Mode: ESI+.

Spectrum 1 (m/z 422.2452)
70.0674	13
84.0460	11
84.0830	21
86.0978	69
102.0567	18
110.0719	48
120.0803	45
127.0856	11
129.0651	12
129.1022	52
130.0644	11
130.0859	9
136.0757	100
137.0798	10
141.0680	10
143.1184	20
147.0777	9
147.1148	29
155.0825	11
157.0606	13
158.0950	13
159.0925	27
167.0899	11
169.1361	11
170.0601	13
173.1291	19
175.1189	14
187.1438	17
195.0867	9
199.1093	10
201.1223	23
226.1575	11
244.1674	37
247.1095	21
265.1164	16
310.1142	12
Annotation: Small ions: 173.1291 C8H17N2O2+, 159.0925 C10H11N2+, 157.0606 C6H9N2O3+, 143.1184 C7H15N2O+, 110.0719 C5H8N3+. Commonly read as 159.0925 (tryptophan immonium), 110.0719 (histidine immonium), though other structures fit. It comes off at 2.8 min.

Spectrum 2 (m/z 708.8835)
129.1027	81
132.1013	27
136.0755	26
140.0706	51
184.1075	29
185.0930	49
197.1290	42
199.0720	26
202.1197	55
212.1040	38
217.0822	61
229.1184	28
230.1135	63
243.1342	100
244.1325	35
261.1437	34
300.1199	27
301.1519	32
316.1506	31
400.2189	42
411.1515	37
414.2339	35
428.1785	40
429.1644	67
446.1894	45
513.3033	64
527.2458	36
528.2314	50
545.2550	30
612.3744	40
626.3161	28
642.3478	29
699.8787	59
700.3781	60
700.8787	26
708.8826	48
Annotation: Small ions: 140.0706 C7H10NO2+. It comes off at 3.5 min.

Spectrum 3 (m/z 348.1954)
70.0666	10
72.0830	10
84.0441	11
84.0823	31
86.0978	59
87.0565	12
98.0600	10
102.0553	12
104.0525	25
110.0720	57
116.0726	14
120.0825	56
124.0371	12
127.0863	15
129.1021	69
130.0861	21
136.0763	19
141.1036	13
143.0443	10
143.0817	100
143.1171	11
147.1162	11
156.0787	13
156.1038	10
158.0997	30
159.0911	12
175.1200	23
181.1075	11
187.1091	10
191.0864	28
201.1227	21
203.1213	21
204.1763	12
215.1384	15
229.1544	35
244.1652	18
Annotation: Small ions: 143.0817 C6H11N2O2+, 130.0861 C6H12NO2+, 102.0553 C4H8NO2+, 98.0600 C5H8NO+, 84.0441 C4H6NO+. It comes off at 2.7 min.

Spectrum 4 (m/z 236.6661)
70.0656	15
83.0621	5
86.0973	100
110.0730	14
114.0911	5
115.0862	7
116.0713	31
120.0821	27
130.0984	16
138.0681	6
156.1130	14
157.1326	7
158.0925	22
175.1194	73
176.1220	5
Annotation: Not annotated. It comes off at 1.6 min.

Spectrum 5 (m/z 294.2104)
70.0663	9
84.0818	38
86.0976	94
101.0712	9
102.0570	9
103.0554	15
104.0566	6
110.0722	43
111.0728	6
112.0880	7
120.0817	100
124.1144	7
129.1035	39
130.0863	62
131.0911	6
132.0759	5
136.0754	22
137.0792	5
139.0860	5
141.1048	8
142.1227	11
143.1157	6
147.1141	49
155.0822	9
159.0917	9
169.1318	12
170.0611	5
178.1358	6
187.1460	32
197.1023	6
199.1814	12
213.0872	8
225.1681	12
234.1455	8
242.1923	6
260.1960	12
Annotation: Unassigned. It comes off at 2.8 min.

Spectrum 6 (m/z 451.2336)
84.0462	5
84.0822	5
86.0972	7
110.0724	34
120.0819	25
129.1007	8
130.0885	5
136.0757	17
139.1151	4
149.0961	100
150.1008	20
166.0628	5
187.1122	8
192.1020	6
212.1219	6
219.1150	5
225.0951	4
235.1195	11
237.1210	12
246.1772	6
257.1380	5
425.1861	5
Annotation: Small ions: 149.0961 C10H13O+. It comes off at 4.5 min.

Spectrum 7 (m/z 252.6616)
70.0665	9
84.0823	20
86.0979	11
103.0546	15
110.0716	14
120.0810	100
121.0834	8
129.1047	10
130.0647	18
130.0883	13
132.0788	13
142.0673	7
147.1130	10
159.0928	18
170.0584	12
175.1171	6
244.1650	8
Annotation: Unassigned. It comes off at 2.4 min.

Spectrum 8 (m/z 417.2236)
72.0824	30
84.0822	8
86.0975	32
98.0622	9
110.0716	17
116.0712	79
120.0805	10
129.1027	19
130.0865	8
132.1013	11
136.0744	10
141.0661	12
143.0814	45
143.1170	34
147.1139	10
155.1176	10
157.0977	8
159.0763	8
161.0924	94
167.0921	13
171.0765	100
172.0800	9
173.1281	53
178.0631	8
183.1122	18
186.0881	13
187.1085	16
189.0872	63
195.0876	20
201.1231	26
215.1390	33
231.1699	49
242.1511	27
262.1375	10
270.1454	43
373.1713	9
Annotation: Small ions: 171.0765 C7H11N2O3+, 167.0921 C6H15O5+, 161.0924 C6H13N2O3+, 159.0763 C6H11N2O3+, 157.0977 C7H13N2O2+, 143.0814 C6H11N2O2+, 141.0661 C6H9N2O2+, 130.0865 C6H12NO2+, 116.0712 C5H10NO2+, 110.0716 C5H8N3+. Commonly read as 110.0716 (histidine immonium), though other structures fit. It comes off at 2.6 min.

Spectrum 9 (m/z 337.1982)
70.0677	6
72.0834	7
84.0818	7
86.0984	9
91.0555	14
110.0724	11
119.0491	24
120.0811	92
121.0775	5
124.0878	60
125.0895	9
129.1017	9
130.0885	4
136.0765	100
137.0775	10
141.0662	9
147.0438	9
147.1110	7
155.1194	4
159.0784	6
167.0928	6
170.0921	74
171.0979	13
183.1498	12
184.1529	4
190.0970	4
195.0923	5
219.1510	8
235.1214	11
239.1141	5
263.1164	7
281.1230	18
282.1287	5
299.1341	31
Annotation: Small ions: 170.0921 C7H12N3O2+, 167.0928 C7H11N4O+. It comes off at 2.2 min.

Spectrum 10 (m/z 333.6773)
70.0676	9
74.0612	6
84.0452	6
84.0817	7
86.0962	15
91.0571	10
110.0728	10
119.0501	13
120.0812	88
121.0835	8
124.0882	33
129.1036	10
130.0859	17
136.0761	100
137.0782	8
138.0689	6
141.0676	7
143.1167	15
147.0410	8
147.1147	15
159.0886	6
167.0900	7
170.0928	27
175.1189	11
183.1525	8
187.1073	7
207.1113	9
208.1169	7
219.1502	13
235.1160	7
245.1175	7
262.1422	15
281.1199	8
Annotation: Small ions: 86.0962 C5H12N+. It comes off at 2.2 min.

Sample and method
Organism: Mus musculus
Acquired on: impact
Study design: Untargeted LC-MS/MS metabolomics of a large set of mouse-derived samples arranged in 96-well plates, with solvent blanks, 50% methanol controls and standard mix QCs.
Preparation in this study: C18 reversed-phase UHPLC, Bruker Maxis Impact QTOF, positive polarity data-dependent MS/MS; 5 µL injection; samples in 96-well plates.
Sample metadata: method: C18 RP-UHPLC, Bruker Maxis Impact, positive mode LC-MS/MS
